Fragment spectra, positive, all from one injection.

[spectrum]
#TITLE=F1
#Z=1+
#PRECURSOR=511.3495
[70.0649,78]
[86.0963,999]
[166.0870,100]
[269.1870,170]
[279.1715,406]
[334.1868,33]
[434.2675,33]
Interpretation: Ion formula probably C26H47N4O6+. Retention 5.9 min.
Peak assignments: 279.1715: C15H23N2O3+; 269.1870: C14H25N2O3+; 166.0870: C9H12NO2+; 86.0963: C5H12N+; 70.0649: C4H8N+

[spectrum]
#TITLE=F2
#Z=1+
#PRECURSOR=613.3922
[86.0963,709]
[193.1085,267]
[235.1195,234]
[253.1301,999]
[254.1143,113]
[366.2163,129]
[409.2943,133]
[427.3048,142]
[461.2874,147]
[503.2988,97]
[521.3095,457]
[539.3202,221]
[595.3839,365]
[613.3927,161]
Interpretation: Fragments with one fitting formula: 86.0963 C5H12N+. No formula scored well. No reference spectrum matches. Retention 6.0 min.

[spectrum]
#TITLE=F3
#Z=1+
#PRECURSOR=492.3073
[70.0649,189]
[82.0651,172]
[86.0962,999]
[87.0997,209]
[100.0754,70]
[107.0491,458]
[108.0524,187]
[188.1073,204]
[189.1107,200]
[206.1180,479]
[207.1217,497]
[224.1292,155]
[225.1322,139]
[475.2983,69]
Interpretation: Ion formula probably C26H42N3O6+. Retention 6.1 min.
Peak assignments: 224.1292: C12H18NO3+; 206.1180: C12H16NO2+; 188.1073: C12H14NO+; 107.0491: C7H7O+; 100.0754: C5H10NO+; 86.0962: C5H12N+; 82.0651: C5H8N+; 70.0649: C4H8N+

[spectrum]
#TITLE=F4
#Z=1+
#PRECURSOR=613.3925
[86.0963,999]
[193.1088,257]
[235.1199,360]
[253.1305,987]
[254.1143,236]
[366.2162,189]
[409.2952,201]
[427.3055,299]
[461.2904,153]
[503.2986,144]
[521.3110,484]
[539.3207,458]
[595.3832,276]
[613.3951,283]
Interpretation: Neutral losses: H2O to 595.3832. Fragments with one fitting formula: 86.0963 C5H12N+. No formula scored well. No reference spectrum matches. Retention 6.1 min.

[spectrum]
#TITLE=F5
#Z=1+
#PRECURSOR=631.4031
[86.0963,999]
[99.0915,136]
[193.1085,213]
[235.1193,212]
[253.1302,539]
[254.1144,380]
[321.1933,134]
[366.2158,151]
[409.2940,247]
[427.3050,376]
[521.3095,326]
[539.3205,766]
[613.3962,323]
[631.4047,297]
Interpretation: Fragments with one fitting formula: 99.0915 C5H11N2+, 86.0963 C5H12N+. Candidate ion formulas, none certain: C29H55N6O9+, score 0.41. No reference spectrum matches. Retention 6.2 min.

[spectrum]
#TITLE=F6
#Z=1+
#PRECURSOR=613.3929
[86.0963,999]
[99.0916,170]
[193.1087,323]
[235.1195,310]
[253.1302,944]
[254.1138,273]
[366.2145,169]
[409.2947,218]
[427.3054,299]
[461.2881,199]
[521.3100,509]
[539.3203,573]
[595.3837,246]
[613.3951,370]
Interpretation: Fragments with one fitting formula: 99.0916 C5H11N2+, 86.0963 C5H12N+. Candidate ion formulas, none certain: C29H53N6O8+, score 0.14. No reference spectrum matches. Retention 6.2 min.

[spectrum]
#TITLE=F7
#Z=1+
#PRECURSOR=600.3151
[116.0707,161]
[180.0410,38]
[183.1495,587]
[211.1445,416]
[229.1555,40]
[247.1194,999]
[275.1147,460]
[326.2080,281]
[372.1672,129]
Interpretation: Ion formula probably C29H42N7O7+. Retention 6.3 min.
Peak assignments: 372.1672: C18H22N5O4+; 275.1147: C13H15N4O3+; 247.1194: C12H15N4O2+; 211.1445: C11H19N2O2+; 183.1495: C10H19N2O+; 116.0707: C5H10NO2+

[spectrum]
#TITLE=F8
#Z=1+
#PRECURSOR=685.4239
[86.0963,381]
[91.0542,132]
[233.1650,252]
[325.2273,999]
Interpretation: Fragments with one fitting formula: 91.0542 C7H7+, 86.0963 C5H12N+. No formula scored well. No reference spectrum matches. Retention 6.3 min.

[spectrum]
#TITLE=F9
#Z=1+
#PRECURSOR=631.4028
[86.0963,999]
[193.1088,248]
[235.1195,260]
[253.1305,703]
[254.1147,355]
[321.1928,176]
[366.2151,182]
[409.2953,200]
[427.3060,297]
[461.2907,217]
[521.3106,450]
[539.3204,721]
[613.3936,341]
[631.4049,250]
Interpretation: Fragments with one fitting formula: 86.0963 C5H12N+. No formula scored well. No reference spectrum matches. Retention 6.3 min.

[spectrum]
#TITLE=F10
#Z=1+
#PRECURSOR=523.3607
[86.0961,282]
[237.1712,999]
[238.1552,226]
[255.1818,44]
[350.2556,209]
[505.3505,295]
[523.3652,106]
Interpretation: Neutral losses: H2O to 505.3505. Fragments with one fitting formula: 86.0961 C5H12N+. No formula scored well. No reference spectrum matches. Retention 6.3 min.

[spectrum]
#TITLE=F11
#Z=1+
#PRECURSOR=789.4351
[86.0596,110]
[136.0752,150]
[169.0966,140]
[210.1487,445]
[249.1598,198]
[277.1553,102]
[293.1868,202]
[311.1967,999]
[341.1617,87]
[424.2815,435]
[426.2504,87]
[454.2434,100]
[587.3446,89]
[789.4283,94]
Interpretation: Fragments with one fitting formula: 86.0596 C4H8NO+. No formula scored well. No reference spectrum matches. Retention 6.4 min.

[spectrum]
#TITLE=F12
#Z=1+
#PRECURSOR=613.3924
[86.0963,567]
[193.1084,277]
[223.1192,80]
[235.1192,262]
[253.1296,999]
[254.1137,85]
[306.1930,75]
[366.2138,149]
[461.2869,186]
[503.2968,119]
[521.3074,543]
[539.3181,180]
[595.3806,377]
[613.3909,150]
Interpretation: Neutral losses: H2O to 595.3806. Fragments with one fitting formula: 86.0963 C5H12N+. No formula scored well. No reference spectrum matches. Retention 6.4 min.

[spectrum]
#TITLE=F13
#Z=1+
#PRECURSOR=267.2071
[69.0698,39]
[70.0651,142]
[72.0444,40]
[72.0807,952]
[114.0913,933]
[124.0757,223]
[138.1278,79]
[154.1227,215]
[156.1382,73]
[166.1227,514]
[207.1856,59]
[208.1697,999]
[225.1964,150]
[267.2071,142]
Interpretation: Likely formula C15H26N2O2 ([M+H]+, ion C15H27N2O2+). Retention 6.5 min.
Peak assignments: 267.2071: precursor; 225.1964: C13H25N2O+ (loss of C2H2O); 208.1697: C13H22NO+ (loss of C2H5NO); 207.1856: C13H23N2+ (loss of C2H4O2); 166.1227: C10H16NO+; 156.1382: C9H18NO+; 154.1227: C9H16NO+; 138.1278: C9H16N+; 124.0757: C7H10NO+; 114.0913: C6H12NO+; 72.0807: C4H10N+; 70.0651: C4H8N+

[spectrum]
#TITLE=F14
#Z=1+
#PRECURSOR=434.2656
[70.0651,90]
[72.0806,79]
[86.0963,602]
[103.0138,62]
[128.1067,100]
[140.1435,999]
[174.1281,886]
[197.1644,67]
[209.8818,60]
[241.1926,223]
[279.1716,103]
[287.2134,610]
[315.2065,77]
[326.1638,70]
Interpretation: Likely formula C23H35N3O5 ([M+H]+, ion C23H36N3O5+). Class: Carboxylic acids and derivatives. Retention 6.6 min.
Peak assignments: 315.2065: C19H27N2O2+; 279.1716: C15H23N2O3+; 197.1644: C11H21N2O+; 174.1281: C12H16N+; 140.1435: C9H18N+; 128.1067: C7H14NO+; 103.0138: C2H3N2O3+; 86.0963: C5H12N+; 72.0806: C4H10N+; 70.0651: C4H8N+

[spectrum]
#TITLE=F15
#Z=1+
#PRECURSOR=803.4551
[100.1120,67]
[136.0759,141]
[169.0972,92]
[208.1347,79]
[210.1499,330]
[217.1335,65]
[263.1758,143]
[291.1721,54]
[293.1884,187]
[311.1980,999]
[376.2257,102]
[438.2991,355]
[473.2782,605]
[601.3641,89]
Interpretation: Fragments with one fitting formula: 169.0972 C8H13N2O2+, 136.0759 C8H10NO+, 100.1120 C6H14N+. No formula scored well. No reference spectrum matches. Retention 6.6 min.

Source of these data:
Organism or sample type: Burkholderia
MS platform: Orbitrap ID-X
Run details: medium: M20; method: Orbitrap ID-X LC-MS/MS; extract: butanol
Study: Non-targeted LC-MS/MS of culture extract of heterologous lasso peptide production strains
